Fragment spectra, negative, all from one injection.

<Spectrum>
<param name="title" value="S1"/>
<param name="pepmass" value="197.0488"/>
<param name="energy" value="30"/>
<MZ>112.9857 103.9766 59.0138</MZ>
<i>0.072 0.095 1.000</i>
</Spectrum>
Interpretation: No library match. Ranked ion formulas (unconfirmed): C6H13O5S- (score 0.67, explains 51%); C8H10N2O2P- (score 0.08, explains 47%). If right, neutral C6H14O5S, [M-H]-. Small ions: 59.0138 C2H3O2-. RT 2.0 min.

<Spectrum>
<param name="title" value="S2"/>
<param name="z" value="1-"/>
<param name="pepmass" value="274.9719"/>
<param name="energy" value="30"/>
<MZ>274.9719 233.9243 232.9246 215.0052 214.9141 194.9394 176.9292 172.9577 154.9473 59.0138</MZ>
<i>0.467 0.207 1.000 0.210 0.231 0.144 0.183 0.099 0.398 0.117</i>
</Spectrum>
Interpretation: Likely inorganic or metal-containing ion. Confidence 0.80. RT 2.0 min.

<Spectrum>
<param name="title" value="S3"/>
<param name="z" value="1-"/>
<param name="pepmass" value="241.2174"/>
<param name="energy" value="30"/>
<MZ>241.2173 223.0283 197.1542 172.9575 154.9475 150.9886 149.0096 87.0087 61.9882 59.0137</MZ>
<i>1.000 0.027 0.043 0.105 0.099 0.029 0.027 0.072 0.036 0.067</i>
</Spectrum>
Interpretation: Ion formula probably C15H29O2-. RT 2.0 min.

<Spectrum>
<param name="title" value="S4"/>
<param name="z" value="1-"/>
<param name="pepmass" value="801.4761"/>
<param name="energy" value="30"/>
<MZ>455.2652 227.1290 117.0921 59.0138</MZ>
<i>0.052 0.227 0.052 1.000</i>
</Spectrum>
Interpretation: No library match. Formula: undetermined. Small ions: 117.0921 C6H13O2-, 59.0138 C2H3O2-. RT 2.1 min.

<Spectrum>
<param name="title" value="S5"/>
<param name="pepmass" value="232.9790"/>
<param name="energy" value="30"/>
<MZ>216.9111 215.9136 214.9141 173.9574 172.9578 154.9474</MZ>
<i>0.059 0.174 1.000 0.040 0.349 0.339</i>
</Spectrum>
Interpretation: Likely inorganic or metal-containing ion. Confidence 0.80. The spectrum may be mixed. RT 2.1 min.

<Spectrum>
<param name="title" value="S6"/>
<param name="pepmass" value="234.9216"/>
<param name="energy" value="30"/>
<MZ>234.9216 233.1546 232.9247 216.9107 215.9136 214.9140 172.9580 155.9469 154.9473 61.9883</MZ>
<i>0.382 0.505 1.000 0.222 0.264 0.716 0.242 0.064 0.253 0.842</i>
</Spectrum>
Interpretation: Likely inorganic or metal-containing ion. Confidence 0.80. RT 2.1 min.

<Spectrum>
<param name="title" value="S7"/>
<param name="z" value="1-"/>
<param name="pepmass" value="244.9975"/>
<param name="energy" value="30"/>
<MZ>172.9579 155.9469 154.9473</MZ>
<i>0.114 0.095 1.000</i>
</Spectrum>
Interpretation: Likely inorganic or metal-containing ion. Confidence 0.80. RT 2.1 min.

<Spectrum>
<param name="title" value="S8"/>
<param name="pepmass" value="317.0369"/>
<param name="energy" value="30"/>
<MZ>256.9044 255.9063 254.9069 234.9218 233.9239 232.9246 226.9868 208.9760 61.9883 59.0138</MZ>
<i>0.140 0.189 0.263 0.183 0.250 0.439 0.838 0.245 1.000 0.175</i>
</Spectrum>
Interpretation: Likely inorganic or metal-containing ion. Confidence 0.80. RT 2.1 min.

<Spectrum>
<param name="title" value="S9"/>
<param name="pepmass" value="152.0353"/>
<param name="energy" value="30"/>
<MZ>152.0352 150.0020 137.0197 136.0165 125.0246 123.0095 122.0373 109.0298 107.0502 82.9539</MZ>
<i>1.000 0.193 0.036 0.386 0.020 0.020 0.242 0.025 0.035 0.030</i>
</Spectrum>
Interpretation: [M-H]- of C7H7NO3; a weak lead is 4-methyl-2-nitrophenol, Cc1ccc(O)c([N+](=O)[O-])c1 or something close to it. RT 2.1 min.

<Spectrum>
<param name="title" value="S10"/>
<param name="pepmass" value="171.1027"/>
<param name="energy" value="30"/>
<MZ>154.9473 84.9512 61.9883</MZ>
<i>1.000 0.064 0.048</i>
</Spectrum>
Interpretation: Ion formula probably C9H15O3-. Much of the strong signal is not assigned to this ion. The spectrum may be mixed. RT 2.1 min.

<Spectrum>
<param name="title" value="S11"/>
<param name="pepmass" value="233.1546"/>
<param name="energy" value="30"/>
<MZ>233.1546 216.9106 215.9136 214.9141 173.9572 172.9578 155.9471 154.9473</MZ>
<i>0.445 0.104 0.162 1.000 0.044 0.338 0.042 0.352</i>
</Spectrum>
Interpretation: Likely inorganic or metal-containing ion. Confidence 0.80. The spectrum may be mixed. RT 2.1 min.

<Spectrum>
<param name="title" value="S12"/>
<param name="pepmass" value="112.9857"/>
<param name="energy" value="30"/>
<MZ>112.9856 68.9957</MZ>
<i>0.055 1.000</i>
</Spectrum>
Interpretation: Likely Trifluoroacetic acid, O=C(O)C(F)(F)F (C2HF3O2, [M-H]-). Class: Carboxylic acids and derivatives. This scan alone may not settle the call. Confidence 0.77. RT 2.2 min.
Possible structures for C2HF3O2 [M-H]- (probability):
Trifluoroacetic acid, O=C(O)C(F)(F)F, p=77%
other, p=23%
Fragment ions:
112.9856 = C2F3O2- precursor
68.9957 = CF3-

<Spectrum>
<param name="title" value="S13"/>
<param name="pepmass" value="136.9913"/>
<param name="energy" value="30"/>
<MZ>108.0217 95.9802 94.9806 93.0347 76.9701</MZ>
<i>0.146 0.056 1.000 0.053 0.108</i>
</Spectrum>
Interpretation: Likely inorganic or metal-containing ion. Confidence 0.80. The spectrum may be mixed. RT 2.2 min.

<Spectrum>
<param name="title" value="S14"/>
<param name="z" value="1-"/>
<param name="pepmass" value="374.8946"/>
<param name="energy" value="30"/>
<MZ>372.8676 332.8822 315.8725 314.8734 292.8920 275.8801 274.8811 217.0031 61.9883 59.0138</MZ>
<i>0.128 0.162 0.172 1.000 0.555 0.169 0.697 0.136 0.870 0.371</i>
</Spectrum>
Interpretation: Likely inorganic or metal-containing ion. Confidence 0.80. RT 2.2 min.

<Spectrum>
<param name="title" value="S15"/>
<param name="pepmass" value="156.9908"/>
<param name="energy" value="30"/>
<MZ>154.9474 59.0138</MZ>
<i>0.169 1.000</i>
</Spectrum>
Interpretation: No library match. Formula: undetermined. Neutral losses: H3PO4 to 59.0138. Small ions: 59.0138 C2H3O2-. The spectrum may be mixed. RT 2.2 min.

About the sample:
Instrument: Thermo Q Exactive Orbitrap
Run type: blank
Title: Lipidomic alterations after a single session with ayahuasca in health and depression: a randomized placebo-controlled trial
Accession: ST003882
